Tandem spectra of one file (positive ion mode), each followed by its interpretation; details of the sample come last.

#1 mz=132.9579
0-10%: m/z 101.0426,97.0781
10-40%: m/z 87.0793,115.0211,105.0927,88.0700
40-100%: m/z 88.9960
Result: Reads as inorganic or metal-containing ion. A better scan would help confirm this. RT 6.2 min.

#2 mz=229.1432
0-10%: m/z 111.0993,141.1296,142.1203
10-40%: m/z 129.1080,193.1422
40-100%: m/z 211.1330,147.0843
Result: Likely formula C12H20O4 ([M+H]+, ion C12H21O4+). A better scan would help confirm this. RT 6.2 min.
Peaks:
  211.1330 C12H19O3+

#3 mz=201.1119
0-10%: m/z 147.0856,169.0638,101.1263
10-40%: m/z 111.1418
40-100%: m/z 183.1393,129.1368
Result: Ion formula probably C10H17O4+. A better scan would help confirm this. Some main peaks are unassigned, so the spectrum may be mixed. RT 6.2 min.

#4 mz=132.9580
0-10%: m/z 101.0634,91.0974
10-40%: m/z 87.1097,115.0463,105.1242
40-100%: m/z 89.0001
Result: Reads as inorganic or metal-containing ion. A better scan would help confirm this. RT 6.2 min.

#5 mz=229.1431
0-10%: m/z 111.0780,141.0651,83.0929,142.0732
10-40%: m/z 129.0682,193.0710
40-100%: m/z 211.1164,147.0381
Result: Ion formula probably C12H21O4+. A better scan would help confirm this. Some main peaks are unassigned, so the spectrum may be mixed. RT 6.2 min.

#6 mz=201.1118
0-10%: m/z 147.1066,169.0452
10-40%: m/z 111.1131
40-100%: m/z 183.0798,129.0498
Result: Ion formula probably C10H17O4+. A better scan would help confirm this. Some main peaks are unassigned, so the spectrum may be mixed. RT 6.2 min.

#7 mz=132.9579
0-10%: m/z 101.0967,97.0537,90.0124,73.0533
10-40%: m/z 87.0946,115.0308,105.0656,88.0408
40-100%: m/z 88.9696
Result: Reads as inorganic or metal-containing ion. A better scan would help confirm this. RT 6.2 min.

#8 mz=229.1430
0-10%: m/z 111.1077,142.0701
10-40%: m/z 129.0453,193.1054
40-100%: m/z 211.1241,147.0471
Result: Ion formula probably C12H21O4+. A better scan would help confirm this. Some main peaks are unassigned, so the spectrum may be mixed. RT 6.2 min.

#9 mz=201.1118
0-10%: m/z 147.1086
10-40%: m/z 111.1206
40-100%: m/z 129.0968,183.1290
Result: Ion formula probably C10H17O4+. A better scan would help confirm this. Some main peaks are unassigned, so the spectrum may be mixed. RT 6.2 min.

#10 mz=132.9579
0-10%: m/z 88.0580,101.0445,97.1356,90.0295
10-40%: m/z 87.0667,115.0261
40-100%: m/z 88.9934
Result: Reads as inorganic or metal-containing ion. A better scan would help confirm this. RT 6.2 min.

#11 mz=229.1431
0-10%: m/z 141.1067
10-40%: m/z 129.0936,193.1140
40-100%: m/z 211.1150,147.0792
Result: Ion formula probably C12H21O4+. A better scan would help confirm this. Some main peaks are unassigned, so the spectrum may be mixed. RT 6.2 min.

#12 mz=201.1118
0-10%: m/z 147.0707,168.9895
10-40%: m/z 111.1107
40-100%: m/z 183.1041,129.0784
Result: Ion formula probably C10H17O4+. A better scan would help confirm this. Some main peaks are unassigned, so the spectrum may be mixed. RT 6.2 min.

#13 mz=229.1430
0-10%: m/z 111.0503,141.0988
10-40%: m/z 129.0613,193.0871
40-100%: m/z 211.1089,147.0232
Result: Ion formula probably C12H21O4+. A better scan would help confirm this. Some main peaks are unassigned, so the spectrum may be mixed. RT 6.3 min.

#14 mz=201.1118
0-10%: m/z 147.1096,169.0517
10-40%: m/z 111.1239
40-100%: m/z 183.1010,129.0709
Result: Ion formula probably C10H17O4+. A better scan would help confirm this. RT 6.3 min.
Peaks:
  183.1010 C10H15O3+
  129.0709 C10H9+

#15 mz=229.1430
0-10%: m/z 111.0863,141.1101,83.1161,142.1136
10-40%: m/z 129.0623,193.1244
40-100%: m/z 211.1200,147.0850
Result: Ion formula probably C12H21O4+. A better scan would help confirm this. Some main peaks are unassigned, so the spectrum may be mixed. RT 6.3 min.

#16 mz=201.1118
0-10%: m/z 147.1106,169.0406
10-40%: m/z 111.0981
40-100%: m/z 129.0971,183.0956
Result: Ion formula probably C10H17O4+. A better scan would help confirm this. Some main peaks are unassigned, so the spectrum may be mixed. RT 6.3 min.

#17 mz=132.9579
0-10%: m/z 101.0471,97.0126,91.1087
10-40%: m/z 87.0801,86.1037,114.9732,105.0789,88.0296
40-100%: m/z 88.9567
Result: Reads as inorganic or metal-containing ion. A better scan would help confirm this. RT 6.3 min.

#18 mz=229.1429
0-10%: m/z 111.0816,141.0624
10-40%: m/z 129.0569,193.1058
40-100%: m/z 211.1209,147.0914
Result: Ion formula probably C12H21O4+. A better scan would help confirm this. Some main peaks are unassigned, so the spectrum may be mixed. RT 6.3 min.

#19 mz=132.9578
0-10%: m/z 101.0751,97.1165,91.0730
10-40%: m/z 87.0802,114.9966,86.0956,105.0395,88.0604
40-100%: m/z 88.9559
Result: Reads as inorganic or metal-containing ion. A better scan would help confirm this. RT 6.3 min.

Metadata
Species: Homo sapiens
MS platform: LTQ Orbitrap Velos (Thermo Scientific)
Material: maternal plasma
Dataset: MetaboLights MTBLS146 - GNPS Pregnancy-Induced Metabolic Phenotype Variations in Maternal Plasma
MassIVE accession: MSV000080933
